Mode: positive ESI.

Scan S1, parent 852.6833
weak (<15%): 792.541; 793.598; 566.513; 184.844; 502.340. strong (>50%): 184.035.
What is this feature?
Ion formula probably C50H95NO7P+. A better scan would help confirm this. Retention 23.9 min.

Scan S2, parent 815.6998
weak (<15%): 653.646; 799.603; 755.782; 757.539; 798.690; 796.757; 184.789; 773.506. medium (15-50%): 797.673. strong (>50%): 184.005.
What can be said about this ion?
Ion formula probably C47H96N2O6P+. A better scan would help confirm this. Some main peaks are unassigned, so the spectrum may be mixed. Retention 24.7 min.

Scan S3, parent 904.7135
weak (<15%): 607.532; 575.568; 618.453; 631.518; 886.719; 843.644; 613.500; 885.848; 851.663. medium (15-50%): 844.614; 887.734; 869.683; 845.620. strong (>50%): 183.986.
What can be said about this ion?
Ion formula probably C54H99NO7P+. A better scan would help confirm this. Retention 24.0 min.

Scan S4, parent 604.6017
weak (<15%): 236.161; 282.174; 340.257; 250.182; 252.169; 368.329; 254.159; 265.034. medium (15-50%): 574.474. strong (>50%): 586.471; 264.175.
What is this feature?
The ion is C40H78NO2+. A better scan would help confirm this. Some main peaks are unassigned, so the spectrum may be mixed. Retention 24.5 min.

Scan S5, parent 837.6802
weak (<15%): 146.982 [C2H5NaO4P+]; 837.685 [C47H95N2NaO6P+ precursor]; 614.623; 632.635. medium (15-50%): 778.609 [C44H86NNaO6P+ loss of C3H9N]. strong (>50%): 654.616.
What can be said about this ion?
Probably SM 42:1;O2, C47H95N2O6P, as [M+Na]+. Retention 24.3 min.

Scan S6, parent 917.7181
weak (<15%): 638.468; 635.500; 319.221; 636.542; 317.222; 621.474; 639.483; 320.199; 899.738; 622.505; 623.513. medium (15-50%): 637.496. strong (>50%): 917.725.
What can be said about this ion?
Ion formula probably C57H98NaO7+. A better scan would help confirm this. Retention 24.8 min.

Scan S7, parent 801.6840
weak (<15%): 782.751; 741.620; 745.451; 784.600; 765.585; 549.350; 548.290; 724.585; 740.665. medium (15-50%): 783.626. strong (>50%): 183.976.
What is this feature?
Ion formula probably C46H94N2O6P+. A better scan would help confirm this. Retention 24.1 min.

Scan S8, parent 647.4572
weak (<15%): 441.292; 347.177 [C20H28O3P+]; 591.397 [C38H56O3P+ loss of C4H8]; 385.229; 442.296; 403.240 [C24H36O3P+]; 189.164 [C14H21+]; 147.117 [C11H15+]; 291.114 [C16H20O3P+]. strong (>50%): 647.459 [C42H64O3P+ precursor].
Which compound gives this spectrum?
[M+H]+ of C42H63O3P; best candidate, uncertain: Irgafos 168, CC(C)(C)c1ccc(OP(Oc2ccc(C(C)(C)C)cc2C(C)(C)C)Oc2ccc(C(C)(C)C)cc2C(C)(C)C)c(C(C)(C)C)c1. Likely class: Benzene and substituted derivatives. Retention 24.5 min.
Candidates for C42H63O3P [M+H]+, with the chance of each: Irgafos 168, CC(C)(C)c1ccc(OP(Oc2ccc(C(C)(C)C)cc2C(C)(C)C)Oc2ccc(C(C)(C)C)cc2C(C)(C)C)c(C(C)(C)C)c1 (0.61); tris(3,5-ditert-butylphenyl) phosphite, CC(C)(C)c1cc(OP(Oc2cc(C(C)(C)C)cc(C(C)(C)C)c2)Oc2cc(C(C)(C)C)cc(C(C)(C)C)c2)cc(C(C)(C)C)c1 (0.07); something else (0.32)

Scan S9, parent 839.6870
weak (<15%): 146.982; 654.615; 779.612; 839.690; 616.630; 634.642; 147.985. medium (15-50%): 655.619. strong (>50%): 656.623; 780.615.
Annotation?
Ion formula probably C47H95N2NaO6P+. The selected precursor is its M+2 isotope peak. Retention 24.3 min.

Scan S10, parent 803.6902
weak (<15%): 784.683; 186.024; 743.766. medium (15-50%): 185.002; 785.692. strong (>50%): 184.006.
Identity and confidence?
Ion formula probably C46H94N2O6P+. The selected precursor is its M+2 isotope peak. Retention 23.9 min.

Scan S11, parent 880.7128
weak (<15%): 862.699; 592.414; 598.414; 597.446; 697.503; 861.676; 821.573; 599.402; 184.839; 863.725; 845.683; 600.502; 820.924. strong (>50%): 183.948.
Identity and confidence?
Ion formula probably C52H99NO7P+. A better scan would help confirm this. Some main peaks are unassigned, so the spectrum may be mixed. Retention 24.3 min.

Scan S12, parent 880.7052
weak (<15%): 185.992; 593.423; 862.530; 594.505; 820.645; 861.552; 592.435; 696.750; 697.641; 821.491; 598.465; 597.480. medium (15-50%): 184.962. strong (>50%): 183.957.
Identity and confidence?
Ion formula probably C52H97NO7P+. The selected precursor is its M+2 isotope peak. Retention 23.9 min.

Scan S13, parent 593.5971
weak (<15%): 593.599 [C38H77N2O2+ precursor]. medium (15-50%): 327.337 [C20H43N2O+]; 309.327 [C20H41N2+]. strong (>50%): 310.310 [C20H40NO+].
What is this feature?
[M+H]+ of C38H76N2O2; probably CCCCCCCCCCCCCCCCCC(=O)NCCNC(=O)CCCCCCCCCCCCCCCCC or a near isomer. Retention 23.9 min.
Candidates for C38H76N2O2 [M+H]+, with the chance of each: CCCCCCCCCCCCCCCCCC(=O)NCCNC(=O)CCCCCCCCCCCCCCCCC (0.75); something else (0.25)

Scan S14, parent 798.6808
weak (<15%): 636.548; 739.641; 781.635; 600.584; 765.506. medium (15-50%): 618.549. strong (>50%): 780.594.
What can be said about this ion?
The ion is C47H92NO8+. A better scan would help confirm this. Some main peaks are unassigned, so the spectrum may be mixed. Retention 24.0 min.

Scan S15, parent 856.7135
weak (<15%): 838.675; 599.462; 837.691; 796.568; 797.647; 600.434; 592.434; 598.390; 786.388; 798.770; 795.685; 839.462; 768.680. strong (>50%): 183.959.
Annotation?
Ion formula probably C50H99NO7P+. A better scan would help confirm this. Some main peaks are unassigned, so the spectrum may be mixed. Retention 24.7 min.

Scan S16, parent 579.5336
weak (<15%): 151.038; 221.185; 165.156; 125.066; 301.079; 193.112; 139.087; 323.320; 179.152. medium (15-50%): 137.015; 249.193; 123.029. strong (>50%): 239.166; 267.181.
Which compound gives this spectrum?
The ion is C37H71O4+. A better scan would help confirm this. Retention 24.1 min.

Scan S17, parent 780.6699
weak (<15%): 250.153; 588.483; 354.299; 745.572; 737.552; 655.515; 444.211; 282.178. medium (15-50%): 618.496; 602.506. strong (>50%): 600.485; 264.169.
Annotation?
The ion is C47H90NO7+. A better scan would help confirm this. Retention 24.0 min.

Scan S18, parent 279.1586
weak (<15%): 279.159 [C16H23O4+ precursor]; 265.095; 165.991; 168.944; 153.125. strong (>50%): 149.023 [C8H5O3+].
What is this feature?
Likely formula C16H22O4 ([M+H]+, ion C16H23O4+). Retention 24.7 min.
Candidates for C16H22O4 [M+H]+, with the chance of each: Dibutyl phthalate, CCCCOC(=O)c1ccccc1C(=O)OCCCC (0.29); Diisobutyl phthalate, CC(C)COC(=O)c1ccccc1C(=O)OCC(C)C (0.08); Octyl hydrogen phthalate, CCCCCCCCOC(=O)c1ccccc1C(=O)O (0.07); something else (0.56)

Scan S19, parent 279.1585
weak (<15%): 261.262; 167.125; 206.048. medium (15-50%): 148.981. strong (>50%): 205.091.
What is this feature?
Ion formula probably C16H23O4+. Some main peaks are unassigned, so the spectrum may be mixed. Retention 24.3 min.

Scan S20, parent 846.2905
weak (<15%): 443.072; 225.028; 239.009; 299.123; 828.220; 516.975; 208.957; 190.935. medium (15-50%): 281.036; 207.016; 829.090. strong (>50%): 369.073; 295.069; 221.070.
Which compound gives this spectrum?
Reads as siloxane background ion. A better scan would help confirm this. Retention 24.4 min.

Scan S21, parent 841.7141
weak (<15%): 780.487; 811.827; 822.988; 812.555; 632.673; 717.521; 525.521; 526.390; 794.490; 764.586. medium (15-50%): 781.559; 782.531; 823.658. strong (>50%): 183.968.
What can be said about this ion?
Ion formula probably C49H98N2O6P+. A better scan would help confirm this. Some main peaks are unassigned, so the spectrum may be mixed. Retention 24.2 min.

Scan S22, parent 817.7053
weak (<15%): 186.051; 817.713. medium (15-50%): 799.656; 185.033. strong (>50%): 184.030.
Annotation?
Ion formula probably C47H96N2O6P+. The selected precursor is its M+2 isotope peak. Retention 24.3 min.

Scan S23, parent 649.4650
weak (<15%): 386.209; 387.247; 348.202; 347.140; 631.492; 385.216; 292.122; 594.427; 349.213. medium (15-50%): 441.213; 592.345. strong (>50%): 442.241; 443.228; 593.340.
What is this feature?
Ion formula probably C42H64O3P+. The selected precursor is its M+2 isotope peak. Retention 24.6 min.

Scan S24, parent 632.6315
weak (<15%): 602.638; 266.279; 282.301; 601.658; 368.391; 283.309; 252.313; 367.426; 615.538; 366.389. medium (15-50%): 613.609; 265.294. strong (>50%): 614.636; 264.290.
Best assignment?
The ion is C42H82NO2+. A better scan would help confirm this. Some main peaks are unassigned, so the spectrum may be mixed. Retention 24.4 min.

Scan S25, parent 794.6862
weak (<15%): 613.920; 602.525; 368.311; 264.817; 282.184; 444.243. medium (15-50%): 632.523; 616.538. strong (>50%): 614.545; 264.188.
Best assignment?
The ion is C48H92NO7+. A better scan would help confirm this. Retention 24.4 min.

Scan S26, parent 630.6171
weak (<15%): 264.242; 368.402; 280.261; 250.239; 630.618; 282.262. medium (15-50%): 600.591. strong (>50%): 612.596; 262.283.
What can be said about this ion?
Ion formula probably C42H80NO2+. A better scan would help confirm this. Some main peaks are unassigned, so the spectrum may be mixed. Retention 24.5 min.

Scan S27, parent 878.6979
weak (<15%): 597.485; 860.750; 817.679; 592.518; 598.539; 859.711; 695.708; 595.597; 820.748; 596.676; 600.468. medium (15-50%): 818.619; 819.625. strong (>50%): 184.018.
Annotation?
Ion formula probably C52H97NO7P+. A better scan would help confirm this. Some main peaks are unassigned, so the spectrum may be mixed. Retention 24.0 min.

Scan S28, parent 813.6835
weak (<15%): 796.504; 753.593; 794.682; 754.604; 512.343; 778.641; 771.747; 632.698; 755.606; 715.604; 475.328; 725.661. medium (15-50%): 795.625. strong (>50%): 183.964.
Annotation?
Ion formula probably C47H94N2O6P+. A better scan would help confirm this. Some main peaks are unassigned, so the spectrum may be mixed. Retention 24.1 min.

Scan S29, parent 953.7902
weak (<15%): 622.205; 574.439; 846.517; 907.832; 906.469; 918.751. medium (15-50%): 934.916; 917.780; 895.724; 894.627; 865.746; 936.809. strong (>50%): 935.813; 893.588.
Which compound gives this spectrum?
Ion formula probably C59H105N2O7+. Another ion of the same compound would help confirm this. Retention 24.7 min.

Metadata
Source: Homo sapiens
Acquired on: LTQ Velos ETD
Clinical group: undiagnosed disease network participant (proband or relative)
Method: LC-MS/MS lipidomics positive mode
Material: blood plasma
Dataset: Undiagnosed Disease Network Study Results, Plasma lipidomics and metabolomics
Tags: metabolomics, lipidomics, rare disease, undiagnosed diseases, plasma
